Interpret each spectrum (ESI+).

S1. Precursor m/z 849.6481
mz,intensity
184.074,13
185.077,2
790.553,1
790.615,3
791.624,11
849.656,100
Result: A weak lead: PC O-42:6, C50H90NO7P, [M+H]+. The selected precursor is its M+1 isotope peak. Confidence 0.54. tR 7.7 min.

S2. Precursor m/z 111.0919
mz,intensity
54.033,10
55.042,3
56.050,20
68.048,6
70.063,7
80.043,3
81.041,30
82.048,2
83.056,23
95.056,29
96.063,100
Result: Fragments with one fitting formula: 56.050 C3H6N+, 54.033 C3H4N+. tR 0.2 min.

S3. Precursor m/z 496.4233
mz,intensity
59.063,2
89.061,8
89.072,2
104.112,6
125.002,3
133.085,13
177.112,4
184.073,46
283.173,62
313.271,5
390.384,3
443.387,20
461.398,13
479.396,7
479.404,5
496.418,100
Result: Precursor loses NH3 to 479.396. Fragments with one fitting formula: 89.061 C4H9O2+. tR 3.6 min.

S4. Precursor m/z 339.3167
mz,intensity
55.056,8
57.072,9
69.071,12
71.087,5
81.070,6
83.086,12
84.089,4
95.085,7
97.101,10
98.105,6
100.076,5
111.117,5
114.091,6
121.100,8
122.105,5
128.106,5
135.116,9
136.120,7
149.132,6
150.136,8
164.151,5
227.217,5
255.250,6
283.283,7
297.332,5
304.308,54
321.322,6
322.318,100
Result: Fragments with one fitting formula: 97.101 C7H13+, 95.085 C7H11+, 83.086 C6H11+, 81.070 C6H9+. tR 4.6 min.

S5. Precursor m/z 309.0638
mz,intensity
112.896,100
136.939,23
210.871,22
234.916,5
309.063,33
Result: Reads as inorganic or metal-containing ion. Confidence 0.80. tR 0.4 min.

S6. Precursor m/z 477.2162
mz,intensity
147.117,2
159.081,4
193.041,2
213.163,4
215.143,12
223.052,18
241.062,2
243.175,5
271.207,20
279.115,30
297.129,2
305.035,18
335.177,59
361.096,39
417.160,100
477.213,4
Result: Ranked ion formulas (unconfirmed): C29H34O4P+ (96% of fragment height). The first would be C29H33O4P as [M+H]+. If C29H34O4P+: fragments: 417.160 C26H26O3P+, 361.096 C22H18O3P+, 305.035 C18H10O3P+, 279.115 C15H20O3P+, 271.207 C19H27O+, 243.175 C17H23O+, 223.052 C11H12O3P+, 215.143 C15H19O+, 213.163 C16H21+. tR 4.7 min.

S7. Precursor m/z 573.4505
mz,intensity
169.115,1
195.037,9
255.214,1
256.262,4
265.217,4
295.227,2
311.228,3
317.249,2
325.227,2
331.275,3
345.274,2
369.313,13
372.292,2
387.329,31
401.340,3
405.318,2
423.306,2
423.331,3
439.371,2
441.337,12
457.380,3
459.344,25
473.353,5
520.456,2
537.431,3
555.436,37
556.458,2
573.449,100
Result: Best ion formula, uncertain: C36H61O5+. Confidence 0.52. tR 3.6 min.
Assigned peaks: 573.449: C36H61O5+ precursor | 537.431: C36H57O3+ | 459.344: C29H47O4+ | 457.380: C34H49+ | 441.337: C29H45O3+ | 401.340: C27H45O2+ | 387.329: C26H43O2+ | 369.313: C26H41O+ | 317.249: C21H33O2+ | 295.227: C18H31O3+ | 265.217: C17H29O2+

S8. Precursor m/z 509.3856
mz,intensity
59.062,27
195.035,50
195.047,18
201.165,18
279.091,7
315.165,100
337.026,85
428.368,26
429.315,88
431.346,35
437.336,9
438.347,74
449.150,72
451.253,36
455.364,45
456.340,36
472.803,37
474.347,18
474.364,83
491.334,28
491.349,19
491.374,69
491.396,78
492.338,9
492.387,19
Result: Precursor loses H2O to 491.374, H2O + NH3 to 474.347. tR 1.0 min.

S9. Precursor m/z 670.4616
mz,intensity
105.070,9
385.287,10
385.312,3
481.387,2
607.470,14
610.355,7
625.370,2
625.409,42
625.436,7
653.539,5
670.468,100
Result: Precursor loses C2H7N to 625.409. Fragments with one fitting formula: 105.070 C8H9+. tR 5.1 min.

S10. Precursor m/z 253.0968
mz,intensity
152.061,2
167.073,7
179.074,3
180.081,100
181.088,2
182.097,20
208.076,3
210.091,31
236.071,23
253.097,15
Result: Tentatively Oxcarbazepine, NC(=O)N1c2ccccc2CC(=O)c2ccccc21 (C15H12N2O2, [M+H]+). Class: Benzazepines. Confidence 0.60. tR 0.5 min.
Candidates for C15H12N2O2 [M+H]+, with the chance of each: Oxcarbazepine, NC(=O)N1c2ccccc2CC(=O)c2ccccc21: 0.60 | Carbamazepine-10,11-epoxide, NC(=O)N1c2ccccc2C2OC2c2ccccc21: 0.19 | none of these: 0.21
Assigned peaks: 253.097: C15H13N2O2+ precursor | 236.071: C15H10NO2+ | 210.091: C14H12NO+ | 182.097: C13H12N+ | 180.081: C13H10N+

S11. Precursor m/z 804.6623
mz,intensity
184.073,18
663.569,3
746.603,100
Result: Best ion formula, uncertain: C45H92N2O7P+. The selected precursor is its M+1 isotope peak. Confidence 0.61. tR 7.4 min.

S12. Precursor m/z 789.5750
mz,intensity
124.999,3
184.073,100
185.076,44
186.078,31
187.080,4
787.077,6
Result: Best ion formula, uncertain: C42H82N2O9P+. Confidence 0.82. tR 7.1 min.
Assigned peaks: 184.073: C5H15NO4P+

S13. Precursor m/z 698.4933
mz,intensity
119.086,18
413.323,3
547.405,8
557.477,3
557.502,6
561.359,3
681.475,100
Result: Best ion formula, uncertain: C42H68NO7+. Confidence 0.58. tR 6.2 min.
Candidates for C42H64O7 [M+NH4]+, with the chance of each: CCCCCCCCCCCCCCCCCC(=O)OCC(O)C1OC(c2ccc(C)c(C)c2)OC2COC(c3ccc(C)c(C)c3)OC21: 0.14 | none of these: 0.86
Assigned peaks: 681.475: C42H65O7+ | 119.086: C9H11+

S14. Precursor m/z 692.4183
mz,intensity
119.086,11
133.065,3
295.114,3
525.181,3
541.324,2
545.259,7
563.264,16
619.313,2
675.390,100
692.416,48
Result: Fragments with one fitting formula: 119.086 C9H11+. tR 2.7 min.

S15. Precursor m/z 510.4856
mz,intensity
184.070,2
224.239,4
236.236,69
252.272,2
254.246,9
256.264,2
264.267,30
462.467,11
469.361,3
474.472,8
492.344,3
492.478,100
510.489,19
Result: A weak lead: Cer 32:1;O2, C32H63NO3, [M+H]+. Confidence 0.65. tR 6.3 min.
Assigned peaks: 510.489: C32H64NO3+ precursor | 492.478: C32H62NO2+ | 462.467: C31H60NO+ | 264.267: C18H34N+ | 254.246: C16H32NO+ | 236.236: C16H30N+ | 224.239: C15H30N+

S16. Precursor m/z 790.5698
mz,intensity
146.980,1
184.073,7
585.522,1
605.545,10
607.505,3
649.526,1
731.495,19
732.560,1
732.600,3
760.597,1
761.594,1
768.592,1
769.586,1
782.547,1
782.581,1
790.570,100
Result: Best ion formula, uncertain: C46H81NO7P+. A better scan would help confirm this. tR 6.8 min.

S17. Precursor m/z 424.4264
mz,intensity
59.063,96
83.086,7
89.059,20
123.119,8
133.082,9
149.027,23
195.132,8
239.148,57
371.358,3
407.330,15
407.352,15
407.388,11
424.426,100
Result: Fragments with one fitting formula: 89.059 C4H9O2+, 83.086 C6H11+. Commonly read as 89.059 (polyethylene glycol unit), though other structures fit. tR 5.2 min.

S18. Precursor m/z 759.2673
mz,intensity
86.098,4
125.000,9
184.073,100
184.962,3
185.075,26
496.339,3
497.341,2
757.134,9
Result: Ranked ion formulas (unconfirmed): C28H48N4O18P+ (83% of fragment height). tR 6.4 min.

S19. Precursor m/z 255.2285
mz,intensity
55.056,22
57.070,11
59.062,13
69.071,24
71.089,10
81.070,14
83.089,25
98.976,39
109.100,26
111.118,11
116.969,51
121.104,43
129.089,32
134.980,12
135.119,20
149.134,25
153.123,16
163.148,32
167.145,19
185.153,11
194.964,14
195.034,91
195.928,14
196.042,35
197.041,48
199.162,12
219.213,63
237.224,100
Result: No annotation. tR 2.2 min.

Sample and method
Species: Homo sapiens
Study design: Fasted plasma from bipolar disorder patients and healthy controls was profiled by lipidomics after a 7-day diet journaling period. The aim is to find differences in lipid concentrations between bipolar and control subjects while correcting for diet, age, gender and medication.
Run details: clinical group: bipolar disorder (type I); material: fasted plasma; method: positive mode QTOF
Project: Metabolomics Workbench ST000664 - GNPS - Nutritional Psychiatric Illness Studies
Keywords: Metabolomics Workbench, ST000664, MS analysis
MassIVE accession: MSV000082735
